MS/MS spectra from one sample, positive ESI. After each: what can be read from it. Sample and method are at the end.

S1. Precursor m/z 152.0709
strong (>30%): 93.071 [C7H9+ loss of CHNO2] 107.086 108.045 [C6H6NO+ loss of C2H4O] 110.097 125.071 126.055 [C6H8NO2+ loss of C2H2] 135.056 152.071 [precursor]
medium (5-30%): 67.055 [C5H7+ loss of C3H3NO2] 79.055 [C6H7+ loss of C2H3NO2] 81.071 [C6H9+ loss of C2HNO2] 82.066 [C5H8N+ loss of C3H2O2] 107.061 110.061 [C6H8NO+ loss of C2H2O] 111.081 125.060 [C7H9O2+ loss of HCN] 134.060 [C8H8NO+ loss of H2O] 135.092
Result: Composition C8H10NO2+; not identified further. It comes off at 7.2 min.

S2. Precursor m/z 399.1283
strong (>30%): 197.118 [C11H17O3+] 399.128 [precursor]
medium (5-30%): 70.066 [C4H8N+] 85.029 [C4H5O2+] 107.086 [C8H11+] 133.102 [C10H13+] 135.117 [C10H15+] 179.107 [C11H15O2+] 359.171
weak (<5%): 69.034 [C4H5O+] 86.097 [C5H12N+] 93.070 [C7H9+] 97.029 127.039 130.087 [C6H12NO2+] 161.097 [C11H13O+] 279.086 [C13H12N4NaO2+] 356.122
Result: [M+Na]+ of C17H20N4O6; best candidate, uncertain: Riboflavin, Cc1cc2nc3c(=O)[nH]c(=O)nc-3n(CC(O)C(O)C(O)CO)c2cc1C. Another ion of the same compound would help confirm this. It comes off at 7.2 min.

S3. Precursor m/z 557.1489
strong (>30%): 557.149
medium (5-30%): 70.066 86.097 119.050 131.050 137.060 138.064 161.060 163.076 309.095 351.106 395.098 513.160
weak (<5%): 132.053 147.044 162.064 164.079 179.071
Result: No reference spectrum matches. Formula: undetermined. Losses from the precursor: CO2 to 513.160, C6H10O5 to 395.098. Low-mass fragments fit 86.097 C5H12N+, 70.066 C4H8N+. Commonly read as 86.097 (leucine or isoleucine immonium), 70.066 (proline immonium), though other structures fit. It comes off at 7.2 min.

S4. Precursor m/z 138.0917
strong (>30%): 82.066 [C5H8N+ loss of C3H4O] 83.050 [C5H7O+ loss of C3H5N] 93.071 [C7H9+ loss of CH3NO] 110.061 [C6H8NO+ loss of C2H4] 121.040 121.076 138.092 [precursor]
medium (5-30%): 65.039 [C5H5+ loss of C3H7NO] 67.055 [C5H7+ loss of C3H5NO] 79.055 [C6H7+ loss of C2H5NO] 95.050 [C6H7O+ loss of C2H5N] 95.061 97.029 97.065 [C6H9O+ loss of C2H3N] 111.045 111.056 120.045 121.065 [C8H9O+ loss of NH3]
Result: Composition C8H12NO+; not identified further. It comes off at 7.2 min.

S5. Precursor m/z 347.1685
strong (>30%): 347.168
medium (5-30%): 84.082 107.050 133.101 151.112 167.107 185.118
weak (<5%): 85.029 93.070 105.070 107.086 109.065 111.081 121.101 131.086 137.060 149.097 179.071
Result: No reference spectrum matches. Formula: undetermined. Low-mass fragments fit 151.112 C10H15O+, 149.097 C10H13O+, 133.101 C10H13+, 131.086 C10H11+, 111.081 C7H11O+, 109.065 C7H9O+, 107.086 C8H11+, 107.050 C7H7O+, 105.070 C8H9+, 93.070 C7H9+, 85.029 C4H5O2+. It comes off at 7.2 min.

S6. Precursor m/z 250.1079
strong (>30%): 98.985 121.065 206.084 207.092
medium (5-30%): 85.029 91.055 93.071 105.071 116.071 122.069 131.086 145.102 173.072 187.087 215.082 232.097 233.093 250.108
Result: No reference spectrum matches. Formula: undetermined. Losses from the precursor: C5H7NO3 to 121.065. Low-mass fragments fit 145.102 C11H13+, 131.086 C10H11+, 121.065 C8H9O+, 116.071 C5H10NO2+, 105.071 C8H9+, 93.071 C7H9+, 91.055 C7H7+, 85.029 C4H5O2+. It comes off at 7.2 min.

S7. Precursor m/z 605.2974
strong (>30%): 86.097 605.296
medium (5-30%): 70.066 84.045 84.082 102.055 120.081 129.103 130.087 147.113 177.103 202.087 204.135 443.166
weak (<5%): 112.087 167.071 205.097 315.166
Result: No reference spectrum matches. Tentative formulas, best first: C25H45N6O9S+ (97% of fragment height). Low-mass fragments fit 147.113 C6H15N2O2+, 130.087 C6H12NO2+, 129.103 C6H13N2O+, 120.081 C8H10N+, 102.055 C4H8NO2+, 86.097 C5H12N+, 84.082 C5H10N+, 84.045 C4H6NO+, 70.066 C4H8N+. Commonly read as 120.081 (phenylalanine immonium), 86.097 (leucine or isoleucine immonium), 84.082 (lysine or pipecolate immonium), though other structures fit. It comes off at 7.2 min.

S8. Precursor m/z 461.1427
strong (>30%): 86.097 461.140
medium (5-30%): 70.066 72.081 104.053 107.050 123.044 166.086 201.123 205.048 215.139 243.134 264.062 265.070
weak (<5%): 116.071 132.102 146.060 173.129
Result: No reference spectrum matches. Formula: undetermined. Low-mass fragments fit 132.102 C6H14NO2+, 123.044 C7H7O2+, 116.071 C5H10NO2+, 107.050 C7H7O+, 86.097 C5H12N+, 72.081 C4H10N+, 70.066 C4H8N+. Commonly read as 86.097 (leucine or isoleucine immonium), 70.066 (proline immonium), though other structures fit. It comes off at 7.2 min.

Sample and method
Sample origin: Cyrtopodium glutiniferum
MS platform: Q Exactive Plus
Preparation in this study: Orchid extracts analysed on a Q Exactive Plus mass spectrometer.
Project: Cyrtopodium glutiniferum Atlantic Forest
